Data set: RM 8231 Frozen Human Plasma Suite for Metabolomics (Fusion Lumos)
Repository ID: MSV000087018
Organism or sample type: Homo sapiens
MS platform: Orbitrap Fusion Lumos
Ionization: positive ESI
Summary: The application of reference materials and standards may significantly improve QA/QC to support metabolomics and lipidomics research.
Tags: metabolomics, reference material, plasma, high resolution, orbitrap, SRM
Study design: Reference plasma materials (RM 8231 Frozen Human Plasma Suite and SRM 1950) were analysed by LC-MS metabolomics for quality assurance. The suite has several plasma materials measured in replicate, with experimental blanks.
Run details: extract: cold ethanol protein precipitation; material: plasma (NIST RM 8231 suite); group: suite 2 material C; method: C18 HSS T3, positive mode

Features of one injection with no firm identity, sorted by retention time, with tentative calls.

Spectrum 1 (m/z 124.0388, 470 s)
++++, >60%:
112.0385 / 124.0384 [C6H6NO2+ precursor] / 96.0437 [C5H6NO+ loss of CO]
+++, 25-60%:
81.0522 / 80.0488 [C5H6N+ loss of CO2]
++, 5-25%:
68.0490 [C4H6N+ loss of C2O2] / 59.9298 / 97.0470 / 69.0442 / 78.0332 [C5H4N+ loss of CH2O2] / 55.0286 / 67.0285 / 96.0801 / 53.0382 [C4H5+ loss of C2HNO2] / 59.9400 / 79.0536
+, <5%:
94.0279 [C5H4NO+ loss of CH2O] / 82.0647 / 79.0368 / 106.0646 / 109.0514 / 55.0540
What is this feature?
C6H6NO2+; most likely C6H5NO2 as [M+H]+. No structure assigned. Confidence 0.80.

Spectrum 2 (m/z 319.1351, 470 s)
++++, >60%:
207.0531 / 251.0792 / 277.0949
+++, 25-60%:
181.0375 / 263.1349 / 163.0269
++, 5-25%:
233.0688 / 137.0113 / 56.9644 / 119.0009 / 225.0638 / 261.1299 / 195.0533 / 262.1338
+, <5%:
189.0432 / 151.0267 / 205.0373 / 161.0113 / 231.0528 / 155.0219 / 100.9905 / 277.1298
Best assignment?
The ion is C12H24NaO8+. Another ion of the same compound would help confirm this. Some main peaks are unassigned, so the spectrum may be mixed.

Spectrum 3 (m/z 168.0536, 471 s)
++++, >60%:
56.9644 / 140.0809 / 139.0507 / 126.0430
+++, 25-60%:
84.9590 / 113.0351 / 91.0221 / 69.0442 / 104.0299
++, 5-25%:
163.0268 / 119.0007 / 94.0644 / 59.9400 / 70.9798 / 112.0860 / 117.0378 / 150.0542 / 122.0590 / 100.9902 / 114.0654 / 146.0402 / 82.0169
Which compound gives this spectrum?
Precursor loses C2H2O to 126.0430. Low-mass fragments fit 122.0590 C7H8NO+, 94.0644 C6H8N+.

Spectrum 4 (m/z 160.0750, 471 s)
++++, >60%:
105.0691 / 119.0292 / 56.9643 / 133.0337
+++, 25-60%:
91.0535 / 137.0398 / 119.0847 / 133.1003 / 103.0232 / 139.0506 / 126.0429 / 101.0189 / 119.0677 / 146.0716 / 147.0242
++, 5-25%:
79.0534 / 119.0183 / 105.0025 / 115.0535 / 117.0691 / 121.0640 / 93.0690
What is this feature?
Tentative composition C10H10NO+. Some main peaks are unassigned, so the spectrum may be mixed.

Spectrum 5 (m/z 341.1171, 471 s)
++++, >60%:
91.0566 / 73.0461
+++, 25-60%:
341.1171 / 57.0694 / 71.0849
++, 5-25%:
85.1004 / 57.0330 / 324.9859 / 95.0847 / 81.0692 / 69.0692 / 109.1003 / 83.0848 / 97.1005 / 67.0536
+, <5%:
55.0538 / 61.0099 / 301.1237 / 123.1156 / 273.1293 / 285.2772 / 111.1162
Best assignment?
Low-mass fragments fit 109.1003 C8H13+, 97.1005 C7H13+, 95.0847 C7H11+, 85.1004 C6H13+, 83.0848 C6H11+, 81.0692 C6H9+, 71.0849 C5H11+, 69.0692 C5H9+, 67.0536 C5H7+, 57.0694 C4H9+, 57.0330 C3H5O+.

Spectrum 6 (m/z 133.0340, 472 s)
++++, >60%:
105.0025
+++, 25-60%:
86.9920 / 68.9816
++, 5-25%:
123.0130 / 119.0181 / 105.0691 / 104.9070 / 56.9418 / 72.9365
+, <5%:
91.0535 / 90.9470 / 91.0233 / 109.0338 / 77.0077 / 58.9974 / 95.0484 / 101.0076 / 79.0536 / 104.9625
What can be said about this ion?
Reads as magnesium adduct ion (MgC3H9O4+). Confidence 0.97.

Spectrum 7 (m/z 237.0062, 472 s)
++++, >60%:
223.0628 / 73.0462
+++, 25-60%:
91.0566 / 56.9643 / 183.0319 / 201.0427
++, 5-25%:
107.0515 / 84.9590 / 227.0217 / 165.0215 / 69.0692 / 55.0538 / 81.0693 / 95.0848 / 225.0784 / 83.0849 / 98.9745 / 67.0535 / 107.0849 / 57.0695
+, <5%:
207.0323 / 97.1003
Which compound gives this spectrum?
Reads as calcium adduct ion (CaC9H9O5+). Confidence 0.79.

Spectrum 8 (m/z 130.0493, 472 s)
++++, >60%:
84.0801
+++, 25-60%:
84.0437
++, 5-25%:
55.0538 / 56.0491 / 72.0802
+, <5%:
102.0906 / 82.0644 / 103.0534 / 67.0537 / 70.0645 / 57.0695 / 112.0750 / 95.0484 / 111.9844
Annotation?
The ion is C5H8NO3+. May be an in-source fragment.
